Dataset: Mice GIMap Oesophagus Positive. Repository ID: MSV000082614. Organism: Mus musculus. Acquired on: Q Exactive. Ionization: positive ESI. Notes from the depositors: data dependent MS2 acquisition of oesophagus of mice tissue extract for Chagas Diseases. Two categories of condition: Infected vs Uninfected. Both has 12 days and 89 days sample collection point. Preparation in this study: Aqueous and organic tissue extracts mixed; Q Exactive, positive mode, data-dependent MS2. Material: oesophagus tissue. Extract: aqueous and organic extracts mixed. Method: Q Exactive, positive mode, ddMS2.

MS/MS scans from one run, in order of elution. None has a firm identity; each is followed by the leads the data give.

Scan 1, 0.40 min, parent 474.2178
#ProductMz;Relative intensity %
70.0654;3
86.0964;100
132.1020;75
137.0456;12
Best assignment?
Small ions: 137.0456 C5H5N4O+, 132.1020 C6H14NO2+, 86.0964 C5H12N+. Formula: undetermined. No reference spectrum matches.

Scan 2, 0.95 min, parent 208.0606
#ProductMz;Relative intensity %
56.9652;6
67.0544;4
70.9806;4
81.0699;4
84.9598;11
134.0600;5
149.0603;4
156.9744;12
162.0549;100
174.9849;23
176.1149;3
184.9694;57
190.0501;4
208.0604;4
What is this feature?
Likely formula C10H9NO4 ([M+H]+, ion C10H10NO4+). Some main peaks are unassigned, so the spectrum may be mixed.

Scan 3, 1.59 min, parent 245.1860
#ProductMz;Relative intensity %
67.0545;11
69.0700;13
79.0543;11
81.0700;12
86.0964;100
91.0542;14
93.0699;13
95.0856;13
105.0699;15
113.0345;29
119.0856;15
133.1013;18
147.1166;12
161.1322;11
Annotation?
[M+H]+ of C12H24N2O3; probably H-Leu-Ile-OH, CCC(C)C(NC(=O)C(N)CC(C)C)C(=O)O or a near isomer.
Candidates for C12H24N2O3 [M+H]+, with the chance of each: 0.08 H-Leu-Ile-OH, CCC(C)C(NC(=O)C(N)CC(C)C)C(=O)O | 0.05 Leucylleucine, CC(C)CC(N)C(=O)NC(CC(C)C)C(=O)O | 0.05 H-Ile-Leu-OH, CCC(C)C(N)C(=O)NC(CC(C)C)C(=O)O | 0.04 Isoleucylisoleucine, CCC(C)C(N)C(=O)NC(C(=O)O)C(C)CC | 0.78 other
Peak assignments: m/z 67.0545 C5H7+ | m/z 69.0700 C5H9+ | m/z 79.0543 C6H7+ | m/z 81.0700 C6H9+ | m/z 86.0964 C5H12N+ | m/z 91.0542 C7H7+ | m/z 93.0699 C7H9+ | m/z 95.0856 C7H11+ | m/z 105.0699 C8H9+ | m/z 113.0345 C4H5N2O2+ | m/z 119.0856 C9H11+ | m/z 133.1013 C10H13+ | m/z 147.1166 C11H15+ (loss of CH10N2O3)

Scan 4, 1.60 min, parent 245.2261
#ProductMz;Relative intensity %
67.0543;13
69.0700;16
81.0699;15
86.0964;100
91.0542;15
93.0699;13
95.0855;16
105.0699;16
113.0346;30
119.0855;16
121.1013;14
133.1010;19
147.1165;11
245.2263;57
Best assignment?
Small ions: 147.1165 C11H15+, 133.1010 C10H13+, 121.1013 C9H13+, 119.0855 C9H11+, 105.0699 C8H9+, 95.0855 C7H11+, 93.0699 C7H9+, 91.0542 C7H7+, 81.0699 C6H9+, 69.0700 C5H9+, 67.0543 C5H7+. Formula: undetermined. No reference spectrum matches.

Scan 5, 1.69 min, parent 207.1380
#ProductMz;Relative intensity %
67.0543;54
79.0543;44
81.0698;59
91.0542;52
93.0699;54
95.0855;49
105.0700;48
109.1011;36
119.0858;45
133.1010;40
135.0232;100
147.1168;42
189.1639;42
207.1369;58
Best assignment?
Ion formula C13H19O2+; adduct and structure open.
Peak assignments: m/z 67.0543 C5H7+ | m/z 79.0543 C6H7+ | m/z 81.0698 C6H9+ | m/z 91.0542 C7H7+ | m/z 93.0699 C7H9+ | m/z 95.0855 C7H11+ | m/z 105.0700 C8H9+ | m/z 109.1011 C8H13+ (loss of C5H6O2) | m/z 119.0858 C9H11+ (loss of C4H8O2) | m/z 133.1010 C10H13+ (loss of C3H6O2) | m/z 147.1168 C11H15+ (loss of C2H4O2) | m/z 207.1369 C13H19O2+ (precursor)

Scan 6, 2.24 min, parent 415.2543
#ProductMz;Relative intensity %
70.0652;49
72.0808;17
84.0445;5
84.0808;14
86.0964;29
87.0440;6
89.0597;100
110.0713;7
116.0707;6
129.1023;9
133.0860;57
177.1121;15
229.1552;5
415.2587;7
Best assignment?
Small ions: 133.0860 C6H13O3+, 129.1023 C6H13N2O+, 116.0707 C5H10NO2+, 110.0713 C5H8N3+, 89.0597 C4H9O2+, 87.0440 C4H7O2+, 86.0964 C5H12N+, 84.0808 C5H10N+, 84.0445 C4H6NO+, 72.0808 C4H10N+, 70.0652 C4H8N+. Formula candidates: C19H35N4O6+ 0.47. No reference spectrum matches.

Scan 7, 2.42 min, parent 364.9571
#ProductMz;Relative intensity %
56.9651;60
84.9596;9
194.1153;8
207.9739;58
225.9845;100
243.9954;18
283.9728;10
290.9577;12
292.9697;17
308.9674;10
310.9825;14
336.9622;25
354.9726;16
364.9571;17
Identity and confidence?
Likely inorganic or metal-containing ion.

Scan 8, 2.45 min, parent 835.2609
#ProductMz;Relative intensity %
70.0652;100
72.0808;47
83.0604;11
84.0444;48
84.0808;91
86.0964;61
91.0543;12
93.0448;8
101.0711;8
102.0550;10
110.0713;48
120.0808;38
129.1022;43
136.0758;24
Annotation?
Small ions: 136.0758 C8H10NO+, 129.1022 C6H13N2O+, 120.0808 C8H10N+, 110.0713 C5H8N3+, 102.0550 C4H8NO2+, 101.0711 C4H9N2O+, 93.0448 C5H5N2+, 91.0543 C7H7+, 86.0964 C5H12N+, 84.0808 C5H10N+, 84.0444 C4H6NO+, 83.0604 C4H7N2+, 72.0808 C4H10N+, 70.0652 C4H8N+. Formula: undetermined. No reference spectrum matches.
